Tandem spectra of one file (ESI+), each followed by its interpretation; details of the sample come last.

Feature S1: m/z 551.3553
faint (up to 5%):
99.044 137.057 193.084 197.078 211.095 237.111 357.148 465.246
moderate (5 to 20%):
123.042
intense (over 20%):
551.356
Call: Likely formula C29H52O8 ([M+Na]+, ion C29H52NaO8+). Another ion of the same compound would help confirm this. Estimated probability 0.81. Observed at 643 s.
Fragment ions: 551.356 precursor; 465.246 C23H38NaO8+; 211.095 C9H16NaO4+; 197.078 C8H14NaO4+; 193.084 C9H14NaO3+; 137.057 C6H10NaO2+; 123.042 C5H8NaO2+; 99.044 C5H7O2+

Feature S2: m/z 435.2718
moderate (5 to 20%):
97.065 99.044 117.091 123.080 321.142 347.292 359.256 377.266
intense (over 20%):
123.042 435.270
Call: Best ion formula, uncertain: C23H40NaO6+. Estimated probability 0.57. Observed at 618 s.
Ranked candidates for C23H40O6 [M+Na]+: CCCCCCC(O)CC=CCCCCCCC(C(=O)OC)=C(O)C(=O)OCC, p=0.12; not listed, p=0.88
Fragment ions: 435.270 precursor; 377.266 C21H38NaO4+; 359.256 C21H36NaO3+; 347.292 C21H40NaO2+; 123.042 C5H8NaO2+; 117.091 C6H13O2+; 99.044 C5H7O2+; 97.065 C6H9O+

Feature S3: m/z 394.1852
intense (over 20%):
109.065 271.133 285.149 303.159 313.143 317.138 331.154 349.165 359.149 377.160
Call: Best ion formula, uncertain: C20H28NO7+. Estimated probability 0.66. Observed at 357 s.
Fragment ions: 377.160 C20H25O7+; 359.149 C20H23O6+; 349.165 C19H25O6+; 331.154 C19H23O5+; 317.138 C18H21O5+; 313.143 C19H21O4+; 303.159 C18H23O4+; 285.149 C18H21O3+; 271.133 C17H19O3+; 109.065 C7H9O+

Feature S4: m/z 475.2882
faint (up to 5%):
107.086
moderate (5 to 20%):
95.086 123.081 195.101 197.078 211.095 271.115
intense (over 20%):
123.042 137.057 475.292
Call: By mass alone: 95.086 C7H11+. Observed at 556 s.

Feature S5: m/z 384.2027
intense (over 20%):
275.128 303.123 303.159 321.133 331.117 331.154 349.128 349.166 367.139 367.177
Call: Losses from the precursor: NH3 to 367.177, H2O + NH3 to 349.166. Observed at 302 s.

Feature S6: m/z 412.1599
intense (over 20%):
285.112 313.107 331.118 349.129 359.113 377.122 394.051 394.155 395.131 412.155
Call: Likely formula C19H22O9 ([M+NH4]+, ion C19H26NO9+). Observed at 225 s.

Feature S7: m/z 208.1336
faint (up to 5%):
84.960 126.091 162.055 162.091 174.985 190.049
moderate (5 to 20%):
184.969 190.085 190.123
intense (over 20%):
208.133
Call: Best ion formula, uncertain: C12H18NO2+. Observed at 63 s.

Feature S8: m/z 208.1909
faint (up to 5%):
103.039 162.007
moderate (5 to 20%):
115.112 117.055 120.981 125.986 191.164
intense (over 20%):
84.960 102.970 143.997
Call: Best ion formula, uncertain: C10H26NO3+. Another ion of the same compound would help confirm this. Much of the strong signal is not assigned to this ion. Observed at 415 s.

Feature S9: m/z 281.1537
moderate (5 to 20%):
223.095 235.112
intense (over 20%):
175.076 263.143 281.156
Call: Likely formula C19H20O2 ([M+H]+, ion C19H21O2+). Estimated probability 0.83. Observed at 619 s.
Fragment ions: 281.156 precursor; 263.143 C19H19O+; 235.112 C17H15O+; 175.076 C11H11O2+

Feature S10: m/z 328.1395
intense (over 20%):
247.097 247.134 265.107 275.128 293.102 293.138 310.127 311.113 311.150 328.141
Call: Losses from the precursor: NH3 to 311.113, H2O + NH3 to 293.102. Observed at 231 s.

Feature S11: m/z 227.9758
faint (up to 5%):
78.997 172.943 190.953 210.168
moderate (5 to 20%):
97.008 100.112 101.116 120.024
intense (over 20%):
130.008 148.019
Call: Losses from the precursor: SO3 to 148.019. Observed at 50 s.

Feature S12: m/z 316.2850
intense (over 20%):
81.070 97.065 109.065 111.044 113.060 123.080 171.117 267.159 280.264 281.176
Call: Best ion formula, uncertain: C18H38NO3+. Estimated probability 0.85. Observed at 544 s.
Fragment ions: 280.264 C18H34NO+; 113.060 C6H9O2+; 111.044 C6H7O2+; 109.065 C7H9O+; 97.065 C6H9O+; 81.070 C6H9+

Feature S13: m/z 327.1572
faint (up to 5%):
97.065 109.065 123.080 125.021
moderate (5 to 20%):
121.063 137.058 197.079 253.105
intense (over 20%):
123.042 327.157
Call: Best ion formula, uncertain: C18H24NaO4+. Estimated probability 0.81. Observed at 512 s.
Fragment ions: 327.157 precursor; 197.079 C8H14NaO4+; 137.058 C6H10NaO2+; 125.021 C4H6NaO3+; 123.042 C5H8NaO2+; 121.063 C6H10NaO+; 109.065 C7H9O+; 97.065 C6H9O+

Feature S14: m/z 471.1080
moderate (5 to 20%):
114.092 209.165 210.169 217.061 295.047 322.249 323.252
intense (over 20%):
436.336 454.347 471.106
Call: Composition C15H31NaO9P3+; not identified further. Another ion of the same compound would help confirm this. Much of the strong signal is not assigned to this ion. Observed at 265 s.

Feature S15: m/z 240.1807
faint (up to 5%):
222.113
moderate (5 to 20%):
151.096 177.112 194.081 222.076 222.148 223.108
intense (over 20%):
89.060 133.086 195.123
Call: Tentatively 3,6,9,12-Tetraoxatetradecan-1-ol, CCOCCOCCOCCOCCO (C10H22O5, [M+NH4]+). Class: Organooxygen compounds. A better scan would help confirm this. Estimated probability 0.68. Observed at 88 s.
Ranked candidates for C10H22O5 [M+NH4]+: 3,6,9,12-Tetraoxatetradecan-1-ol, CCOCCOCCOCCOCCO, p=0.68; not listed, p=0.32
Fragment ions: 195.123 C8H19O5+; 177.112 C8H17O4+; 151.096 C6H15O4+; 89.060 C4H9O2+

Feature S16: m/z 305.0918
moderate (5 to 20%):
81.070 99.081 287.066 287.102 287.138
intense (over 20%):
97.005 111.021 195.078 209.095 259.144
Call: Best ion formula, uncertain: C9H23O7P2+. Class: Organic phosphonic acids and derivatives. Estimated probability 0.89. Observed at 154 s.
Fragment ions: 209.095 C8H18O4P+; 195.078 C7H16O4P+; 111.021 C2H8O3P+; 99.081 C6H11O+; 97.005 CH6O3P+; 81.070 C6H9+

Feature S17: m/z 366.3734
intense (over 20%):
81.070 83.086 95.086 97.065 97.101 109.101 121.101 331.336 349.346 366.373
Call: Likely formula C24H47NO ([M+H]+, ion C24H48NO+). Class: Fatty Acyls. Estimated probability 0.92. Observed at 675 s.
Fragment ions: 366.373 precursor; 349.346 C24H45O+; 331.336 C24H43+; 121.101 C9H13+; 109.101 C8H13+; 97.101 C7H13+; 97.065 C6H9O+; 95.086 C7H11+; 83.086 C6H11+; 81.070 C6H9+

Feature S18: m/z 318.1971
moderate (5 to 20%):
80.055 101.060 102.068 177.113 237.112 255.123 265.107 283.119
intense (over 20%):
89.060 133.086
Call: By mass alone: 101.060 C5H9O2+, 89.060 C4H9O2+. Often a marker: 89.060 (polyethylene glycol unit); isomers are possible. Observed at 285 s.

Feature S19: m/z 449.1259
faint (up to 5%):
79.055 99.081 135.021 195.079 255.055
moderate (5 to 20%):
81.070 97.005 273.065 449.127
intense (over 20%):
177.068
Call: Tentatively CCC1(COP(C)(=O)OCC2(CC)COP(C)(=O)OC2)COP(C)(=O)OC1 (C15H31O9P3, [M+H]+). Class: Organic phosphonic acids and derivatives. Estimated probability 0.68. Observed at 264 s.
Ranked candidates for C15H31O9P3 [M+H]+: CCC1(COP(C)(=O)OCC2(CC)COP(C)(=O)OC2)COP(C)(=O)OC1, p=0.68; not listed, p=0.32
Fragment ions: 449.127 precursor; 273.065 C8H19O6P2+; 177.068 C7H14O3P+; 99.081 C6H11O+; 97.005 CH6O3P+; 81.070 C6H9+

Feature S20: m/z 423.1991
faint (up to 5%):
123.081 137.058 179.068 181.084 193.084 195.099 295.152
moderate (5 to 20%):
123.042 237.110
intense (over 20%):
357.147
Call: Composition C20H32NaO8+; not identified further. Another ion of the same compound would help confirm this. Much of the strong signal is not assigned to this ion. Observed at 633 s.

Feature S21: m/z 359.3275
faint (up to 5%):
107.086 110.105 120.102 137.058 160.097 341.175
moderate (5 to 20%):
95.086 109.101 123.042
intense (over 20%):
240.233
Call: Tentatively CCCCCCCCCCCC(=O)NCCC[N+](C)(C)CC(O)CO or a related isomer (C20H43N2O3, [M]+). Class: Fatty Acyls. Estimated probability 0.50. Observed at 497 s.
Ranked candidates for C20H43N2O3 [M]+: CCCCCCCCCCCC(=O)NCCC[N+](C)(C)CC(O)CO, p=0.50; not listed, p=0.50
Fragment ions: 240.233 C15H30NO+; 160.097 C7H14NO3+; 109.101 C8H13+; 95.086 C7H11+

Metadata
Source given for the study: environmental samples
MS platform: Q Exactive
Study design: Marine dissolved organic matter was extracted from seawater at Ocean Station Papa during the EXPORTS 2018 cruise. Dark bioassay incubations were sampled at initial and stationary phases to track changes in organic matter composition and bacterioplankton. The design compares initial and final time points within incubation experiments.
Time: initial
Material: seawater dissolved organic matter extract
Setting: dark incubation experiment
Extract: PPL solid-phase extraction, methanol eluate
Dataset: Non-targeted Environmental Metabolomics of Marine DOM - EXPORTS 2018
